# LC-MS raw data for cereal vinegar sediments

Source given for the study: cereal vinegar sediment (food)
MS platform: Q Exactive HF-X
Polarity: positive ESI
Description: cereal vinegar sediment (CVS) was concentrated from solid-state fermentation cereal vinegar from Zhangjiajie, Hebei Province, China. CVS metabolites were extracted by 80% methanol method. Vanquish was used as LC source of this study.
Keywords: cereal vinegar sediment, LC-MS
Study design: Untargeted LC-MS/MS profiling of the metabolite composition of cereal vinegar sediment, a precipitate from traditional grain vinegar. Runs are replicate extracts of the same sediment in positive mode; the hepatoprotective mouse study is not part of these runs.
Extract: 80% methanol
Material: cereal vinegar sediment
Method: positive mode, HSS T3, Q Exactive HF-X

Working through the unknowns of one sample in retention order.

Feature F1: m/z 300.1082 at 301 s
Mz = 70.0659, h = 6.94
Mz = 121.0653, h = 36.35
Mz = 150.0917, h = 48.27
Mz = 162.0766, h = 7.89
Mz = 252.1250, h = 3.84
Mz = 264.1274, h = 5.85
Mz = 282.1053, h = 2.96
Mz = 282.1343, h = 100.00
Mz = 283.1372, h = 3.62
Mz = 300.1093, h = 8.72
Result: Ion formula probably C13H18NO7+. Another ion of the same compound would help confirm this.

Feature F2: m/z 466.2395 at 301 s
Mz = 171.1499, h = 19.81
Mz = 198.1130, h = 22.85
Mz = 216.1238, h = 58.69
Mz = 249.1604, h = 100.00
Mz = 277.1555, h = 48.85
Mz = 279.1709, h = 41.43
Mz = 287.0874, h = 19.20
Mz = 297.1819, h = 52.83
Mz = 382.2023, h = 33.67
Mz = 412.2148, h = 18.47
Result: Low-mass fragments fit 171.1499 C9H19N2O+. No formula scored well. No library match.

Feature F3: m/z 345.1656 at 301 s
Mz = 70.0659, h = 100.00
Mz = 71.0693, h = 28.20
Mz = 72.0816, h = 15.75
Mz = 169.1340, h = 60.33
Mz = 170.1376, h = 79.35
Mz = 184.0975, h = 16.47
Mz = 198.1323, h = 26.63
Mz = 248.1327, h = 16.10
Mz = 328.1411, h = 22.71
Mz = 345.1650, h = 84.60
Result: Mass differences fit NH3 to 328.1411, C6H8O6 to 169.1340. Low-mass fragments fit 169.1340 C9H17N2O+, 72.0816 C4H10N+, 70.0659 C4H8N+. Commonly read as 70.0659 (proline immonium), though other structures fit. No formula scored well. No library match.

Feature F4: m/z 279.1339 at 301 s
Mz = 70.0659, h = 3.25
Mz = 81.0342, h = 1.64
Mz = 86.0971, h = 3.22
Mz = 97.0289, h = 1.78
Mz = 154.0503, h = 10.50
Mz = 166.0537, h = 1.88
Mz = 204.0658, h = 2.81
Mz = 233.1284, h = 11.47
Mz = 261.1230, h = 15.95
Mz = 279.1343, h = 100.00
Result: Ion formula probably C14H19N2O4+.

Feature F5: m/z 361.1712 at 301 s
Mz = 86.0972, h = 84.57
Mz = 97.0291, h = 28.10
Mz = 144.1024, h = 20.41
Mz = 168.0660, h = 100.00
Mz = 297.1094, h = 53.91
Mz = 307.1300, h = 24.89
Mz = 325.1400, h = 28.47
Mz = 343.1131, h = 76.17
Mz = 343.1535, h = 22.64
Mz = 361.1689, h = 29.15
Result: Low-mass fragments fit 168.0660 C8H10NO3+, 144.1024 C7H14NO2+, 97.0291 C5H5O2+, 86.0972 C5H12N+. Commonly read as 86.0972 (leucine or isoleucine immonium), though other structures fit. No formula scored well. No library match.

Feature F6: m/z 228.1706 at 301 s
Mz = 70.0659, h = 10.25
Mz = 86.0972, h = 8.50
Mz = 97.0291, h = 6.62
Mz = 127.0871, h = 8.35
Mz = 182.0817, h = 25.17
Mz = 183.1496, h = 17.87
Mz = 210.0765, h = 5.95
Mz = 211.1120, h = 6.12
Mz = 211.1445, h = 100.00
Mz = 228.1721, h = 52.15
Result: Ion formula probably C11H22N3O2+. This spectrum alone may not be enough to confirm it. Estimated probability 0.84.
Peak formulas, by exact mass: 228.1721 = C11H22N3O2+ precursor; 211.1445 = C11H19N2O2+ (loss of NH3); 183.1496 = C10H19N2O+ (loss of CH3NO); 127.0871 = C6H11N2O+; 97.0291 = C5H5O2+; 86.0972 = C5H12N+; 70.0659 = C4H8N+
Ranked candidates for C11H21N3O2 [M+H]+: 0.13 3-(4-aminobutyl)-6-propan-2-ylpiperazine-2,5-dione, CC(C)C1NC(=O)C(CCCCN)NC1=O (in silico); 0.87 not listed

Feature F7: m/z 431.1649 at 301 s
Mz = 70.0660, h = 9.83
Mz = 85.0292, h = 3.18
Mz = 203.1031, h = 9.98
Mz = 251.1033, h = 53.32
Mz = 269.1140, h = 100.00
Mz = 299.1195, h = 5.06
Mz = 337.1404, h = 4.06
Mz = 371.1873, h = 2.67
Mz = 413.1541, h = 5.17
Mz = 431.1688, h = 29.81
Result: Mass differences fit C6H10O5 to 269.1140, C6H12O6 to 251.1033. Low-mass fragments fit 70.0660 C4H8N+. No formula scored well. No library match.

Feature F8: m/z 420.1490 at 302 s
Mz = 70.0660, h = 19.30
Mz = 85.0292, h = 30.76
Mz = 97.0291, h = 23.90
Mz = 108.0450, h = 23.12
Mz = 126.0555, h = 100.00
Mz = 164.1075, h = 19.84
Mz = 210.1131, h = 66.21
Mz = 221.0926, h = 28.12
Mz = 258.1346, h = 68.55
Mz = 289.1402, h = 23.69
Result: Low-mass fragments fit 164.1075 C10H14NO+, 126.0555 C6H8NO2+, 108.0450 C6H6NO+, 97.0291 C5H5O2+, 85.0292 C4H5O2+, 70.0660 C4H8N+. Commonly read as 70.0660 (proline immonium), though other structures fit. No formula scored well. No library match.

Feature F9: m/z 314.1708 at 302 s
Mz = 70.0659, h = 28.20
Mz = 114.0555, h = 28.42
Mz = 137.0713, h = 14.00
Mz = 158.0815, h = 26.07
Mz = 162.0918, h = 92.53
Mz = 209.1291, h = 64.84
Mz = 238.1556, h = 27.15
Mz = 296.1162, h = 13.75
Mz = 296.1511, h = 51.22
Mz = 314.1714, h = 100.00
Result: C14H24N3O5+; most likely C14H23N3O5 as [M+H]+. No structure assigned. Estimated probability 0.88.
Peak formulas, by exact mass: 314.1714 = C14H24N3O5+ precursor; 238.1556 = C12H20N3O2+ (loss of C2H4O3); 209.1291 = C11H17N2O2+; 162.0918 = C10H12NO+; 158.0815 = C7H12NO3+; 137.0713 = C7H9N2O+; 114.0555 = C5H8NO2+; 70.0659 = C4H8N+

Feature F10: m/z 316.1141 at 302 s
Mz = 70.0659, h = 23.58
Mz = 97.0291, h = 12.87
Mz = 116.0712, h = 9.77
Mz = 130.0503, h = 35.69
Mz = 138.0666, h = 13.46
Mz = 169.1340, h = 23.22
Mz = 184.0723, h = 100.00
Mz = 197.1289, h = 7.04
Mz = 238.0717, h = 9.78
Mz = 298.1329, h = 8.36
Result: Mass differences fit C5H8O4 to 184.0723. Tentative formulas, best first: C12H18N3O7+ (score 0.76, explains 93%). The first would be C12H17N3O7 as [M+H]+. Under C12H18N3O7+: peaks explained: 238.0717 C11H12NO5+, 197.1289 C10H17N2O2+, 184.0723 C7H10N3O3+, 169.1340 C9H17N2O+, 138.0666 C6H8N3O+, 130.0503 C5H8NO3+, 116.0712 C5H10NO2+, 97.0291 C5H5O2+, 70.0659 C4H8N+. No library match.

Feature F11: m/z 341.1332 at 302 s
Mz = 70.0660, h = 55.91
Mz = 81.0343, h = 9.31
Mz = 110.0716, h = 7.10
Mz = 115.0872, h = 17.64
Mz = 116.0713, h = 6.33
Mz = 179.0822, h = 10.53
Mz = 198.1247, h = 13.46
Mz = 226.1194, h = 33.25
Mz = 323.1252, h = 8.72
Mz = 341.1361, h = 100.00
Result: Mass differences fit H2O to 323.1252, C6H10O5 to 179.0822. Low-mass fragments fit 116.0713 C5H10NO2+, 115.0872 C5H11N2O+, 110.0716 C5H8N3+, 81.0343 C5H5O+, 70.0660 C4H8N+. Commonly read as 70.0660 (proline immonium), though other structures fit. No formula scored well. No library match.

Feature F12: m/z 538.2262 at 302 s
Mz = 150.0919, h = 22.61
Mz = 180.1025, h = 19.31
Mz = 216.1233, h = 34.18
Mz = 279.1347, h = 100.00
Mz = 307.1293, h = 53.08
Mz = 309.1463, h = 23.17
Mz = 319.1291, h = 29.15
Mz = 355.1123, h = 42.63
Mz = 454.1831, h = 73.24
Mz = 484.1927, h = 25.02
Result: Low-mass fragments fit 150.0919 C9H12NO+. No formula scored well. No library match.

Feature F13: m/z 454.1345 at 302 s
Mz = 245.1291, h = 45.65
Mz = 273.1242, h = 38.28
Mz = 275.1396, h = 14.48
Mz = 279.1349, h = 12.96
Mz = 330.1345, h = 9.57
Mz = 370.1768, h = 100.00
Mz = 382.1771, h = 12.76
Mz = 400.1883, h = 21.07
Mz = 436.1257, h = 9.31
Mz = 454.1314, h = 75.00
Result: No formula scored well. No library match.

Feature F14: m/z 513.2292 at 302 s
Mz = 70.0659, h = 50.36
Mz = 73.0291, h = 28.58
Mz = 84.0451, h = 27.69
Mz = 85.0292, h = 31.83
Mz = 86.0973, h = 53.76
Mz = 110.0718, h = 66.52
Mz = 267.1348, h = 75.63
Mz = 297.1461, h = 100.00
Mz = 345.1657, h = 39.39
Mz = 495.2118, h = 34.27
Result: Low-mass fragments fit 110.0718 C5H8N3+, 86.0973 C5H12N+, 85.0292 C4H5O2+, 84.0451 C4H6NO+, 73.0291 C3H5O2+, 70.0659 C4H8N+. Commonly read as 110.0718 (histidine immonium), 86.0973 (leucine or isoleucine immonium), 84.0451 (glutamate or glutamine fragment), though other structures fit. No formula scored well. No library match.

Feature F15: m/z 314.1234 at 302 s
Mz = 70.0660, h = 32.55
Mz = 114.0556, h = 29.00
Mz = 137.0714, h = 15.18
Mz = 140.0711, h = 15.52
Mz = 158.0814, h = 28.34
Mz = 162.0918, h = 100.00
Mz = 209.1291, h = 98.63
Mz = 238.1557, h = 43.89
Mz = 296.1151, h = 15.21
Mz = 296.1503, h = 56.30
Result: Mass differences fit H2O to 296.1151. Low-mass fragments fit 140.0711 C7H10NO2+, 137.0714 C7H9N2O+, 114.0556 C5H8NO2+, 70.0660 C4H8N+. Commonly read as 70.0660 (proline immonium), though other structures fit. No formula scored well. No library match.

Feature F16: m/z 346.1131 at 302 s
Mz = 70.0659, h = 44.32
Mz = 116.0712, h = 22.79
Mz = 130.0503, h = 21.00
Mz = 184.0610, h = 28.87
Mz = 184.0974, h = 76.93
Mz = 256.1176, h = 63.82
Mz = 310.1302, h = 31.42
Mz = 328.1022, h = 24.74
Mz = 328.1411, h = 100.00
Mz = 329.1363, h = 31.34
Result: Ion formula probably C14H20NO9+.

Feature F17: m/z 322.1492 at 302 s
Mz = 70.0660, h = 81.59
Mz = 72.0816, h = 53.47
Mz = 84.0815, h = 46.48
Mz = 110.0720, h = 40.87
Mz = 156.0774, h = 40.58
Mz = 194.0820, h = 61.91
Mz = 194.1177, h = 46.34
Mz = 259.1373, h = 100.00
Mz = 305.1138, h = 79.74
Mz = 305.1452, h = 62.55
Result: C13H24NO8+; most likely C13H23NO8 as [M+H]+. No structure assigned. A better scan would help confirm this. Estimated probability 0.74.
Peak formulas, by exact mass: 194.1177 = C11H16NO2+; 194.0820 = C10H12NO3+; 84.0815 = C5H10N+; 72.0816 = C4H10N+; 70.0660 = C4H8N+

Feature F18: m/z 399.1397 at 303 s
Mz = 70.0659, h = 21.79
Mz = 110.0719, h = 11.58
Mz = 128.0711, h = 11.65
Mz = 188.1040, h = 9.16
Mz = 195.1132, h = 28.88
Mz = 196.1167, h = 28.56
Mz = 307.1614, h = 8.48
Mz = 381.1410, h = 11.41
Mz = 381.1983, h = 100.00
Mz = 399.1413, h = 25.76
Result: Low-mass fragments fit 128.0711 C6H10NO2+, 110.0719 C5H8N3+, 70.0659 C4H8N+. Commonly read as 70.0659 (proline immonium), though other structures fit. No formula scored well. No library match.

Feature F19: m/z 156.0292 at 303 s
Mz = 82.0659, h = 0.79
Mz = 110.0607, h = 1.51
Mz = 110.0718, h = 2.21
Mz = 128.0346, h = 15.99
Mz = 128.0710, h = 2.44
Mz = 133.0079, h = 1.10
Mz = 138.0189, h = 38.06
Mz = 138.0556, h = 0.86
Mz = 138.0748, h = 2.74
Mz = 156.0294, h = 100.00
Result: C6H6NO4+; most likely C6H5NO4 as [M+H]+. No structure assigned. Estimated probability 0.87.
Peak formulas, by exact mass: 156.0294 = C6H6NO4+ precursor; 138.0189 = C6H4NO3+ (loss of H2O); 128.0346 = C5H6NO3+ (loss of CO)

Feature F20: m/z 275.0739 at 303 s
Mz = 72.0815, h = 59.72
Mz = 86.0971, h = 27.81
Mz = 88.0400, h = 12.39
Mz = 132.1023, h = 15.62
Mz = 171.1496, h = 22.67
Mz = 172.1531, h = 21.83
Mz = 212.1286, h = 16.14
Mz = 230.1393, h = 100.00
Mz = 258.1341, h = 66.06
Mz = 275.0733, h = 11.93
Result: Low-mass fragments fit 88.0400 C3H6NO2+, 72.0815 C4H10N+. No formula scored well. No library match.

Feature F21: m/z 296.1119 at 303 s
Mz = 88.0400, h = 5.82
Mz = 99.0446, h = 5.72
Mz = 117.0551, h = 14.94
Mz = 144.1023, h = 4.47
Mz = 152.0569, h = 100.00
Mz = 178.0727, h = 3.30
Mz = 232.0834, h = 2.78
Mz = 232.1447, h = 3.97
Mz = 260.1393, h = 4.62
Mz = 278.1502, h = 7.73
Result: Low-mass fragments fit 117.0551 C5H9O3+, 99.0446 C5H7O2+, 88.0400 C3H6NO2+. No formula scored well. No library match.

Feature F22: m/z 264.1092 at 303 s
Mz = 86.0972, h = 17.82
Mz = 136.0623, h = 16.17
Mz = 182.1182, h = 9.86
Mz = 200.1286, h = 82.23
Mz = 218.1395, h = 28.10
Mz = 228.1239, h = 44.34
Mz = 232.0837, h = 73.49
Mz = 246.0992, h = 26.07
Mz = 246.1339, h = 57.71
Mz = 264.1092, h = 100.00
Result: Mass differences fit H2O to 246.0992, CH4O to 232.0837. Low-mass fragments fit 136.0623 C5H6N5+, 86.0972 C5H12N+. Commonly read as 136.0623 (protonated adenine), 86.0972 (leucine or isoleucine immonium), though other structures fit. No formula scored well. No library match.

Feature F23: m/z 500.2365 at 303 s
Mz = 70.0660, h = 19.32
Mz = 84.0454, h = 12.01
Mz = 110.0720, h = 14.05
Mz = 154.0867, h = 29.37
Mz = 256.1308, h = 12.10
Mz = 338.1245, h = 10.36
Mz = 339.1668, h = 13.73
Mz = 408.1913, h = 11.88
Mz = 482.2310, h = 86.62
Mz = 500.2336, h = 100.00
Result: Low-mass fragments fit 154.0867 C8H12NO2+, 110.0720 C5H8N3+, 84.0454 C4H6NO+, 70.0660 C4H8N+. Commonly read as 110.0720 (histidine immonium), 70.0660 (proline immonium), though other structures fit. No formula scored well. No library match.

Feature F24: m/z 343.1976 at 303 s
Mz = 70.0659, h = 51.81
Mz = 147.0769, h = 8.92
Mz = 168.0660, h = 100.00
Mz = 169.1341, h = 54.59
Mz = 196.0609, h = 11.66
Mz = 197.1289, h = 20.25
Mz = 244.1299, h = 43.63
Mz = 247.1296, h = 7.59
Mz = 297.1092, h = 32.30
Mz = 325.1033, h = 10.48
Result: Tentatively Val-Pro-Gln, CC(C)C(N)C(=O)N1CCCC1C(=O)NC(CCC(N)=O)C(=O)O or a related isomer (C15H26N4O5, [M+H]+). Estimated probability 0.50.
Peak formulas, by exact mass: 247.1296 = C10H19N2O5+ (loss of C5H8N2); 244.1299 = C10H18N3O4+ (loss of C5H9NO); 197.1289 = C10H17N2O2+; 196.0609 = C9H10NO4+; 169.1341 = C9H17N2O+; 168.0660 = C8H10NO3+; 147.0769 = C5H11N2O3+; 70.0659 = C4H8N+
Ranked candidates for C15H26N4O5 [M+H]+: 0.16 Val-Pro-Gln, CC(C)C(N)C(=O)N1CCCC1C(=O)NC(CCC(N)=O)C(=O)O; 0.84 not listed

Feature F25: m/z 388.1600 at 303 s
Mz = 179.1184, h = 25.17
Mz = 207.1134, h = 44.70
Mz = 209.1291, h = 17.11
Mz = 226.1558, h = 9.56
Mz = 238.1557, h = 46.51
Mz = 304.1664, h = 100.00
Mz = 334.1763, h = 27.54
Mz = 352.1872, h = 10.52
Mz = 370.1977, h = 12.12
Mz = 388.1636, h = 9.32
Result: Ion formula probably C17H26NO9+. Another ion of the same compound would help confirm this. Much of the strong signal is not assigned to this ion.

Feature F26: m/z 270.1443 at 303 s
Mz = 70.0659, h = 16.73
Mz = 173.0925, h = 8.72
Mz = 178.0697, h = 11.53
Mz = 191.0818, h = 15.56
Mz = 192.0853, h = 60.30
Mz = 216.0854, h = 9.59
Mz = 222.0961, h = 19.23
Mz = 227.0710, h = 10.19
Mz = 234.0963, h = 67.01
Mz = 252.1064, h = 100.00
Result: The ion is C12H20N3O4+. Possibly formed in the source.

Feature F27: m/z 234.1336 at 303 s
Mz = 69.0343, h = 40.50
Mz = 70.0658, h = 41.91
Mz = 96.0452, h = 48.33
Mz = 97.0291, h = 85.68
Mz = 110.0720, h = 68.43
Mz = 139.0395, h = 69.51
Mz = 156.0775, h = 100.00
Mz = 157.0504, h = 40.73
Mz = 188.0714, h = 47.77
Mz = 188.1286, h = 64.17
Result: C10H20NO5+; most likely C10H19NO5 as [M+H]+. No structure assigned. A better scan would help confirm this. Estimated probability 0.93.
Peak formulas, by exact mass: 188.1286 = C9H18NO3+ (loss of CH2O2); 157.0504 = C7H9O4+ (loss of C3H11NO); 139.0395 = C7H7O3+ (loss of C3H13NO2); 97.0291 = C5H5O2+; 96.0452 = C5H6NO+; 70.0658 = C4H8N+; 69.0343 = C4H5O+

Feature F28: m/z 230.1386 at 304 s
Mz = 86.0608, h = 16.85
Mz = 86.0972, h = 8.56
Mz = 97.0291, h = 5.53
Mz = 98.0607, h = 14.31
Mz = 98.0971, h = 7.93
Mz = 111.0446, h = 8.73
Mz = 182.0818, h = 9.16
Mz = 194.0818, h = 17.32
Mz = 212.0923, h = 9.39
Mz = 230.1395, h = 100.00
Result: The ion is C11H20NO4+. Estimated probability 0.98.
Peak formulas, by exact mass: 230.1395 = C11H20NO4+ precursor; 182.0818 = C9H12NO3+ (loss of C2H8O); 111.0446 = C6H7O2+; 98.0971 = C6H12N+; 98.0607 = C5H8NO+; 97.0291 = C5H5O2+; 86.0972 = C5H12N+; 86.0608 = C4H8NO+

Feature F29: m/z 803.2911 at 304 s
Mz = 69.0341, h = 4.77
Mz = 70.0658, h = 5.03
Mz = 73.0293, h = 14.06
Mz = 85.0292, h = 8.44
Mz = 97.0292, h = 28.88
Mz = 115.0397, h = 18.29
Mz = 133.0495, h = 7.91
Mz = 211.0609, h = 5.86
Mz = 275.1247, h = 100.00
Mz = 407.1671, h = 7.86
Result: Low-mass fragments fit 115.0397 C5H7O3+, 97.0292 C5H5O2+, 85.0292 C4H5O2+, 73.0293 C3H5O2+, 70.0658 C4H8N+. No formula scored well. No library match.

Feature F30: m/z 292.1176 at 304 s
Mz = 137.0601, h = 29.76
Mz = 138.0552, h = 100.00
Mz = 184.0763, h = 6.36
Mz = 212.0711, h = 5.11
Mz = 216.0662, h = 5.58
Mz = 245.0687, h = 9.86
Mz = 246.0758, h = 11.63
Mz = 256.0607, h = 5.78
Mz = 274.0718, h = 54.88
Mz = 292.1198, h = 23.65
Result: Ion formula probably C15H18NO5+. Estimated probability 0.84.
Peak formulas, by exact mass: 292.1198 = C15H18NO5+ precursor; 216.0662 = C12H10NO3+ (loss of C3H8O2); 212.0711 = C13H10NO2+ (loss of C2H8O3); 184.0763 = C12H10NO+; 138.0552 = C7H8NO2+; 137.0601 = C8H9O2+

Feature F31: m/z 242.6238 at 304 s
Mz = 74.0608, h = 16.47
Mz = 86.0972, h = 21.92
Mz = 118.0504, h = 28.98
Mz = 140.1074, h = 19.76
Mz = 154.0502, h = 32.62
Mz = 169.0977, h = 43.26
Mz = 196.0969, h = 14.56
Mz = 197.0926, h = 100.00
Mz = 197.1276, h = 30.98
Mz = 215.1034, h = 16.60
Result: No formula scored well. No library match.

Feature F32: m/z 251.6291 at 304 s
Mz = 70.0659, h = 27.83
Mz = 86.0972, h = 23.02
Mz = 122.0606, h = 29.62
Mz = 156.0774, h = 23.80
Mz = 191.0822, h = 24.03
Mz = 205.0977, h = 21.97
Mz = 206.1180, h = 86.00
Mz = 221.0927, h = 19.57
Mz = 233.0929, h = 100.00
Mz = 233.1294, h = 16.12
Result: No formula scored well. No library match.

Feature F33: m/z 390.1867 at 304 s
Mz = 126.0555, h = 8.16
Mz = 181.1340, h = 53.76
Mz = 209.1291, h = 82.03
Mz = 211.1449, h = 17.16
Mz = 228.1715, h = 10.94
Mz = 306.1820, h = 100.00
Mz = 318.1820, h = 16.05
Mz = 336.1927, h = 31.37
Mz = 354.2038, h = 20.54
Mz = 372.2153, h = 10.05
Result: Low-mass fragments fit 126.0555 C6H8NO2+. Tentative formulas, best first: C16H28N3O8+ (score 0.23, explains 75%). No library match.

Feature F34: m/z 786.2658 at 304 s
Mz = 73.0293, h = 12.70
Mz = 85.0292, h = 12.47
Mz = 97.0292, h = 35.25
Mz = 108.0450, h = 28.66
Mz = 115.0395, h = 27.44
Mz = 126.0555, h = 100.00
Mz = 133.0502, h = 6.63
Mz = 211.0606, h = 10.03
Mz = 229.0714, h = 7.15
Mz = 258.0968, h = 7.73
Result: Low-mass fragments fit 133.0502 C5H9O4+, 126.0555 C6H8NO2+, 115.0395 C5H7O3+, 108.0450 C6H6NO+, 97.0292 C5H5O2+, 85.0292 C4H5O2+, 73.0293 C3H5O2+. No formula scored well. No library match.
